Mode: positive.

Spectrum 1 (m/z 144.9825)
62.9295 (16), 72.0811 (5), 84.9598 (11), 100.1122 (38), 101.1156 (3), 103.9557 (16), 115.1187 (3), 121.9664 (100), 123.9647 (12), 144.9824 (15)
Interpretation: Likely inorganic or metal-containing ion. (p = 0.80). RT 4.5 min.

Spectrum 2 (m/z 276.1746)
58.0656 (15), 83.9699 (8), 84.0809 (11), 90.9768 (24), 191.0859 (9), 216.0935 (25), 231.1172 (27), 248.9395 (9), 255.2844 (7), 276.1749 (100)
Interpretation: Likely formula C20H21N ([M+H]+, ion C20H22N+). RT 4.5 min.

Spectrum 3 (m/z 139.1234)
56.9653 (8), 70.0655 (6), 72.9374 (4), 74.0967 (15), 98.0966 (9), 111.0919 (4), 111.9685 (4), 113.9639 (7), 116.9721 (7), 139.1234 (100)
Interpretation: Best ion formula, uncertain: C8H15N2+. This spectrum alone may not be enough to confirm it. RT 4.5 min.

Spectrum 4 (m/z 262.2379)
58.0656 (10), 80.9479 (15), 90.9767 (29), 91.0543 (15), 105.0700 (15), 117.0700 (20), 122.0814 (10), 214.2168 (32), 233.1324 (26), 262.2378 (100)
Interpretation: Ion formula C14H32NO3+; adduct and structure open. This scan alone may not settle the call. RT 4.5 min.

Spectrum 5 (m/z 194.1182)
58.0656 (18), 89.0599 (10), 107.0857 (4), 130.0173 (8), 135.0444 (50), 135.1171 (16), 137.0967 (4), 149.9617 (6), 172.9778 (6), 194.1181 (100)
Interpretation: Best ion formula, uncertain: C11H16NO2+. (p = 0.66). RT 4.5 min.
Fragment ions: 58.0656: C3H8N+ loss of C8H8O2; 107.0857: C8H11+ loss of C3H5NO2; 135.0444: C8H7O2+ loss of C3H9N; 135.1171: C10H15+ loss of CHNO2; 137.0967: C9H13O+ loss of C2H3NO; 194.1181: C11H16NO2+ precursor
Ranked candidates for C11H16NO2 [M]+: (3-carboxyphenyl)methyl-trimethylazanium, C[N+](C)(C)Cc1cccc(C(=O)O)c1: 46%; (4-carboxyphenyl)methyl-trimethylazanium, C[N+](C)(C)Cc1ccc(C(=O)O)cc1: 5%; other: 49%

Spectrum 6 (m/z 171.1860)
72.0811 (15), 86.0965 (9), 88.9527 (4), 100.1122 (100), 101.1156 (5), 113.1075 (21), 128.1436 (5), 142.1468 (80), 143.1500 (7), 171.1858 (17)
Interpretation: Likely formula C10H22N2 ([M+H]+, ion C10H23N2+). (p = 0.89). RT 4.6 min.
Fragment ions: 72.0811: C4H10N+ loss of C6H13N; 86.0965: C5H12N+ loss of C5H11N; 100.1122: C6H14N+ loss of C4H9N; 113.1075: C6H13N2+ loss of C4H10; 128.1436: C8H18N+ loss of C2H5N; 171.1858: C10H23N2+ precursor
Ranked candidates for C10H22N2 [M+H]+: N,N,N',N'-tetraethylethene-1,2-diamine, CCN(C=CN(CC)CC)CC: 16%; other: 84%

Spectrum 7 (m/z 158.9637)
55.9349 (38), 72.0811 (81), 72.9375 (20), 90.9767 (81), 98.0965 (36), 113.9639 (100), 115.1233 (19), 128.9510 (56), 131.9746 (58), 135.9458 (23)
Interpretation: No confident formula. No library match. RT 4.6 min.

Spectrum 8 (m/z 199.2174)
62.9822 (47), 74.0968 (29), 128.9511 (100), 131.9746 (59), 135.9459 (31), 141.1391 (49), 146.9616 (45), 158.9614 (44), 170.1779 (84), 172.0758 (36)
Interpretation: Best ion formula, uncertain: C12H27N2+. This scan alone may not settle the call. Some main peaks are unassigned, so the spectrum may be mixed. RT 4.6 min.

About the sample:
Acquired on: Q Exactive
Run type: pooled QC
Data set: Nicotine Feeding Response Metabolomics
